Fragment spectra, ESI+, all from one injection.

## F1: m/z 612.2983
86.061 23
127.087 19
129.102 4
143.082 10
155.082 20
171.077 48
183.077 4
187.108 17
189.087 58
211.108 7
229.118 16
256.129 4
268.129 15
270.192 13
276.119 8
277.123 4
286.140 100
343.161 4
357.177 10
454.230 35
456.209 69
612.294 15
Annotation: Ion C26H42N7O10+, likely [M+H]+ of C26H41N7O10; structure open. A better scan would help confirm this. It comes off at 1.0 min.
Peak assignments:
  86.061 C4H8NO+
  127.087 C6H11N2O+
  129.102 C6H13N2O+
  143.082 C6H11N2O2+
  155.082 C7H11N2O2+
  171.077 C7H11N2O3+
  183.077 C8H11N2O3+
  187.108 C8H15N2O3+
  189.087 C7H13N2O4+
  211.108 C10H15N2O3+
  229.118 C10H17N2O4+
  256.129 C11H18N3O4+
  268.129 C12H18N3O4+
  270.192 C12H24N5O2+
  276.119 C10H18N3O6+
  277.123 C19H17O2+
  286.140 C12H20N3O5+
  454.230 C20H32N5O7+ loss of C6H10N2O3
  456.209 C19H30N5O8+ loss of C7H12N2O2
  612.294 C26H42N7O10+ precursor

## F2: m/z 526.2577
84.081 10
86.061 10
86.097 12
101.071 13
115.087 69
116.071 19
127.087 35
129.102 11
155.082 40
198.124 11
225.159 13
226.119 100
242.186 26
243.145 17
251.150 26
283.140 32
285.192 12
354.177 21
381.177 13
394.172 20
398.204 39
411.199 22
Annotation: By mass alone: 155.082 C7H11N2O2+, 129.102 C6H13N2O+, 127.087 C6H11N2O+, 116.071 C5H10NO2+, 115.087 C5H11N2O+, 101.071 C4H9N2O+, 86.097 C5H12N+, 86.061 C4H8NO+, 84.081 C5H10N+. It comes off at 0.9 min.

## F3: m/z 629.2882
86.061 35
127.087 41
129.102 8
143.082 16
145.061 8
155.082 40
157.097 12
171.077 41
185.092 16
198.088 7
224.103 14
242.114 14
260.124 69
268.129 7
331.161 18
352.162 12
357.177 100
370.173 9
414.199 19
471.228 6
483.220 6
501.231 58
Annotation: Tentative formulas, best first: C24H45N4O15+ 0.84. Top candidate: [M+H]+ of C24H44N4O15. Under C24H45N4O15+: fragments: 501.231 C19H37N2O13+, 483.220 C19H35N2O12+, 414.199 C16H32NO11+, 370.173 C14H28NO10+, 352.162 C14H26NO9+, 268.129 C12H18N3O4+, 260.124 C10H18N3O5+, 242.114 C10H16N3O4+, 224.103 C10H14N3O3+, 198.088 C8H12N3O3+, 185.092 C8H13N2O3+, 171.077 C7H11N2O3+, 157.097 C7H13N2O2+, 155.082 C7H11N2O2+, 145.061 C5H9N2O3+, 143.082 C6H11N2O2+, 129.102 C6H13N2O+, 127.087 C6H11N2O+, 86.061 C4H8NO+. It comes off at 0.9 min.

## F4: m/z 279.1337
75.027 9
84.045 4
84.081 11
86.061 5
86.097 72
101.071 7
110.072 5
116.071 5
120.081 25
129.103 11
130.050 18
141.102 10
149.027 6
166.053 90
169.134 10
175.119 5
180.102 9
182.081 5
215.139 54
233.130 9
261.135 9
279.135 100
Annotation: Ion C14H19N2O4+, likely [M+H]+ of C14H18N2O4; structure open. A better scan would help confirm this. It comes off at 0.9 min.
Ranked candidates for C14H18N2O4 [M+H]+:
  tyrosyl-proline, NC(Cc1ccc(O)cc1)C(=O)N1CCCC1C(=O)O: 26%
  other: 74%
Peak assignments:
  84.045 C4H6NO+ loss of C10H13NO3
  84.081 C5H10N+ loss of C9H9NO4
  86.061 C4H8NO+ loss of C10H11NO3
  86.097 C5H12N+ loss of C9H7NO4
  101.071 C4H9N2O+ loss of C10H10O3
  116.071 C5H10NO2+ loss of C9H9NO2
  120.081 C8H10N+ loss of C6H9NO4
  129.103 C6H13N2O+ loss of C8H6O3
  130.050 C5H8NO3+ loss of C9H11NO
  141.102 C7H13N2O+ loss of C7H6O3
  166.053 C11H6N2+•
  180.102 C10H14NO2+ loss of C4H5NO2
  182.081 C9H12NO3+ loss of C5H7NO
  279.135 C14H19N2O4+ precursor

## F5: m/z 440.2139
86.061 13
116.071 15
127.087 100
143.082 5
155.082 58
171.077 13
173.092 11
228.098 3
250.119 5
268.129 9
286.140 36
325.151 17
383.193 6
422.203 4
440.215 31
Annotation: Likely NCC(=O)N1CCCC1C(=O)N1CC(O)CC1C(=O)NCC(=O)N1CCCC1C(=O)O or a close isomer (C19H29N5O7, [M+H]+). It comes off at 0.9 min.
Ranked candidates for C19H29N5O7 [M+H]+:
  NCC(=O)N1CCCC1C(=O)N1CC(O)CC1C(=O)NCC(=O)N1CCCC1C(=O)O: 72%
  other: 28%
Peak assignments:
  86.061 C4H8NO+
  116.071 C5H10NO2+
  127.087 C6H11N2O+
  143.082 C6H11N2O2+
  155.082 C7H11N2O2+
  171.077 C7H11N2O3+
  173.092 C7H13N2O3+
  250.119 C12H16N3O3+ loss of C7H14N2O4
  268.129 C12H18N3O4+ loss of C7H12N2O3
  286.140 C12H20N3O5+ loss of C7H10N2O2
  325.151 C14H21N4O5+ loss of C5H9NO2
  383.193 C17H27N4O6+ loss of C2H3NO
  440.215 C19H30N5O7+ precursor

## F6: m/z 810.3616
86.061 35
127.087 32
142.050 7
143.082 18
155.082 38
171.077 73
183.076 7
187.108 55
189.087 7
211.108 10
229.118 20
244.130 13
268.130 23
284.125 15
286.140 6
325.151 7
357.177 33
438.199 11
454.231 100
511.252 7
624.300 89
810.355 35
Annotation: Ion C34H52N9O14+, likely [M+H]+ of C34H51N9O14; structure open. It comes off at 1.2 min.
Ranked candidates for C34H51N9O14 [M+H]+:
  CC(NC(=O)C1CCCN1C(=O)CNC(=O)C1CC(O)CN1C(=O)C1CCCN1C(=O)CNC(=O)C1CC(O)CN1C(=O)C(CCC(=O)O)NC(=O)CN)C(=O)O (in silico): 14%
  other: 86%
Peak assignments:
  86.061 C4H8NO+
  127.087 C6H11N2O+
  142.050 C6H8NO3+
  143.082 C6H11N2O2+
  155.082 C7H11N2O2+
  171.077 C7H11N2O3+
  183.076 C8H11N2O3+
  187.108 C8H15N2O3+
  189.087 C7H13N2O4+
  211.108 C10H15N2O3+
  229.118 C10H17N2O4+
  244.130 C10H18N3O4+
  268.130 C12H18N3O4+
  284.125 C12H18N3O5+
  286.140 C12H20N3O5+
  810.355 C34H52N9O14+ precursor

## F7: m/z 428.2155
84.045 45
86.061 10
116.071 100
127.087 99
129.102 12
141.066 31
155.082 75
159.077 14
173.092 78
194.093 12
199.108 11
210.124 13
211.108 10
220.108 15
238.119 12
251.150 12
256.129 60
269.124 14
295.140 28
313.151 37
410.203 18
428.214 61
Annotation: Ion C18H30N5O7+, likely [M+H]+ of C18H29N5O7; structure open. It comes off at 0.9 min.
Ranked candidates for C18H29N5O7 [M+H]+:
  CC(O)C(NC(=O)C1CCCN1C(=O)CN)C(=O)NCC(=O)N1CCCC1C(=O)O (in silico): 18%
  other: 82%
Peak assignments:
  84.045 C4H6NO+
  86.061 C4H8NO+
  116.071 C5H10NO2+
  127.087 C6H11N2O+
  129.102 C6H13N2O+
  141.066 C6H9N2O2+
  155.082 C7H11N2O2+
  159.077 C6H11N2O3+
  173.092 C7H13N2O3+
  194.093 C9H12N3O2+
  199.108 C9H15N2O3+
  210.124 C10H16N3O2+
  211.108 C10H15N2O3+
  220.108 C11H14N3O2+
  238.119 C11H16N3O3+ loss of C7H14N2O4
  256.129 C11H18N3O4+ loss of C7H12N2O3
  269.124 C11H17N4O4+ loss of C7H13NO3
  295.140 C13H19N4O4+ loss of C5H11NO3
  313.151 C13H21N4O5+ loss of C5H9NO2
  410.203 C18H28N5O6+ loss of H2O
  428.214 C18H30N5O7+ precursor

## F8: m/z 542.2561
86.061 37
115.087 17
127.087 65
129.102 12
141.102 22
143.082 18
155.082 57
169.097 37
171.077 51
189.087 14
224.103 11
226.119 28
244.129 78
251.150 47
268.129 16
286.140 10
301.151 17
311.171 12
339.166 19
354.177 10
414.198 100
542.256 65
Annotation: By mass alone: 171.077 C7H11N2O3+, 169.097 C8H13N2O2+, 155.082 C7H11N2O2+, 143.082 C6H11N2O2+, 141.102 C7H13N2O+, 129.102 C6H13N2O+, 127.087 C6H11N2O+, 115.087 C5H11N2O+, 86.061 C4H8NO+. It comes off at 0.8 min.

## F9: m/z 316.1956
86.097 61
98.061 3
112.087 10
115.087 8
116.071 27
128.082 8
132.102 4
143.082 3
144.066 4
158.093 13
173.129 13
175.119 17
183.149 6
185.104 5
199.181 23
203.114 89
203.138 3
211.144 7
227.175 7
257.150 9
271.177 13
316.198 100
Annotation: Ion C13H26N5O4+, likely [M+H]+ of C13H25N5O4; structure open. It comes off at 1.3 min.
Peak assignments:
  86.097 C5H12N+
  112.087 C5H10N3+
  115.087 C5H11N2O+
  116.071 C5H10NO2+
  128.082 C5H10N3O+ loss of C8H16N2O3
  132.102 C6H14NO2+ loss of C7H12N4O2
  144.066 C6H10NO3+ loss of C7H16N4O
  158.093 C6H12N3O2+ loss of C7H14N2O2
  173.129 C8H17N2O2+ loss of C5H9N3O2
  175.119 C6H15N4O2+ loss of C7H11NO2
  183.149 C10H19N2O+ loss of C3H7N3O3
  185.104 C7H13N4O2+ loss of C6H13NO2
  199.181 C11H23N2O+ loss of C2H3N3O3
  203.114 C7H15N4O3+ loss of C6H11NO
  211.144 C11H19N2O2+ loss of C2H7N3O2
  227.175 C12H23N2O2+ loss of CH3N3O2
  257.150 C12H21N2O4+ loss of CH5N3
  271.177 C12H23N4O3+ loss of CH3NO
  316.198 C13H26N5O4+ precursor

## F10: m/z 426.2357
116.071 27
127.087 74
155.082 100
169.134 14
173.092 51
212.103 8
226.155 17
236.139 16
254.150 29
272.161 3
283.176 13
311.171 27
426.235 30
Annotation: Likely CC(C)C(NC(=O)C1CCCN1C(=O)CN)C(=O)NCC(=O)N1CCCC1C(=O)O or a close isomer (C19H31N5O6, [M+H]+). It comes off at 1.2 min.
Ranked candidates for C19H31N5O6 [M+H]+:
  CC(C)C(NC(=O)C1CCCN1C(=O)CN)C(=O)NCC(=O)N1CCCC1C(=O)O: 74%
  other: 26%
Peak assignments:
  116.071 C5H10NO2+
  127.087 C6H11N2O+
  155.082 C7H11N2O2+
  169.134 C9H17N2O+
  173.092 C7H13N2O3+
  212.103 C9H14N3O3+
  226.155 C11H20N3O2+
  236.139 C12H18N3O2+ loss of C7H14N2O4
  254.150 C12H20N3O3+ loss of C7H12N2O3
  283.176 C13H23N4O3+ loss of C6H9NO3
  311.171 C14H23N4O4+ loss of C5H9NO2
  426.235 C19H32N5O6+ precursor

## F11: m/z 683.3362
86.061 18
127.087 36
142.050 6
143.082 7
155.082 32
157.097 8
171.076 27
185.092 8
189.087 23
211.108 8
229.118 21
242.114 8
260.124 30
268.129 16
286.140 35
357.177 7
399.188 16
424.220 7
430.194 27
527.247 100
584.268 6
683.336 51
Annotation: Ion C29H47N8O11+, likely [M+H]+ of C29H46N8O11; structure open. It comes off at 1.1 min.
Peak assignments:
  86.061 C4H8NO+
  127.087 C6H11N2O+
  142.050 C6H8NO3+
  143.082 C6H11N2O2+
  155.082 C7H11N2O2+
  157.097 C7H13N2O2+
  171.076 C7H11N2O3+
  185.092 C8H13N2O3+
  189.087 C7H13N2O4+
  211.108 C10H15N2O3+
  229.118 C10H17N2O4+
  242.114 C10H16N3O4+
  260.124 C10H18N3O5+
  268.129 C12H18N3O4+
  286.140 C12H20N3O5+
  424.220 C19H30N5O6+
  430.194 C17H28N5O8+
  527.247 C22H35N6O9+ loss of C7H12N2O2
  584.268 C24H38N7O10+ loss of C5H9NO
  683.336 C29H47N8O11+ precursor

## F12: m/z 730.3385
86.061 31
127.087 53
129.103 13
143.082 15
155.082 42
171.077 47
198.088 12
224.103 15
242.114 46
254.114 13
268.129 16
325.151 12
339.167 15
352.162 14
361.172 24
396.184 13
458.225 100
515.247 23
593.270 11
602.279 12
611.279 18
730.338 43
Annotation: By mass alone: 171.077 C7H11N2O3+, 155.082 C7H11N2O2+, 143.082 C6H11N2O2+, 129.103 C6H13N2O+, 127.087 C6H11N2O+, 86.061 C4H8NO+. It comes off at 0.8 min.

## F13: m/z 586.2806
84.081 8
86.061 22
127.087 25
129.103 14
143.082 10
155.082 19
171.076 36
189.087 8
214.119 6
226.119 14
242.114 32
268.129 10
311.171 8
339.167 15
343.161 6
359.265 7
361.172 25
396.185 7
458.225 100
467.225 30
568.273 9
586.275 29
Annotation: By mass alone: 171.076 C7H11N2O3+, 155.082 C7H11N2O2+, 143.082 C6H11N2O2+, 129.103 C6H13N2O+, 127.087 C6H11N2O+, 86.061 C4H8NO+, 84.081 C5H10N+. Tentative formulas, best first: C27H44N3O9S+ 0.15. It comes off at 0.8 min.

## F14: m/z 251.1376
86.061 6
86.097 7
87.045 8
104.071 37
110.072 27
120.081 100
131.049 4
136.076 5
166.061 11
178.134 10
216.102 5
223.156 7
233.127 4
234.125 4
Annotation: Best ion formula, uncertain: C11H20N2NaO3+. Another ion of the same compound would help confirm this. It comes off at 1.3 min.
Peak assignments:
  86.061 C4H8NO+ loss of C7H12NNaO2
  86.097 C5H12N+ loss of C6H8NNaO3
  87.045 C4H7O2+ loss of C7H13N2NaO
  104.071 C4H10NO2+ loss of C7H10NNaO
  120.081 C8H10N+ loss of C3H10NNaO3
  131.049 C9H7O+ loss of C2H13N2NaO2
  136.076 C8H10NO+ loss of C3H10NNaO2

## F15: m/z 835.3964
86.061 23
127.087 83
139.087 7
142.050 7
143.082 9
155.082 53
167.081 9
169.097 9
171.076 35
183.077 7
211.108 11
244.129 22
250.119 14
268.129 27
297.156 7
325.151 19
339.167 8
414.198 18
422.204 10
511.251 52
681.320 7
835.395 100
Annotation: Ion C36H55N10O13+, likely [M+H]+ of C36H54N10O13; structure open. It comes off at 1.2 min.
Ranked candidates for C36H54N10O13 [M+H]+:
  CC(NC(=O)C1CCCN1C(=O)CNC(=O)C1CC(O)CN1C(=O)C1CCCN1C(=O)CNC(=O)C1CC(O)CN1C(=O)C1CCCN1C(=O)CN)C(=O)NCC(=O)O (in silico): 18%
  other: 82%
Peak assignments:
  86.061 C4H8NO+
  127.087 C6H11N2O+
  139.087 C7H11N2O+
  142.050 C6H8NO3+
  143.082 C6H11N2O2+
  155.082 C7H11N2O2+
  167.081 C8H11N2O2+
  169.097 C8H13N2O2+
  171.076 C7H11N2O3+
  183.077 C8H11N2O3+
  211.108 C10H15N2O3+
  244.129 C10H18N3O4+
  250.119 C12H16N3O3+
  268.129 C12H18N3O4+
  297.156 C13H21N4O4+
  681.320 C29H45N8O11+ loss of C7H10N2O2
  835.395 C36H55N10O13+ precursor

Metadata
Sample origin: Alteromonas
MS platform: Q Exactive
Sample: genotype: wild type; medium: iron-free medium; extract: PPL SPE, not acidified
Project: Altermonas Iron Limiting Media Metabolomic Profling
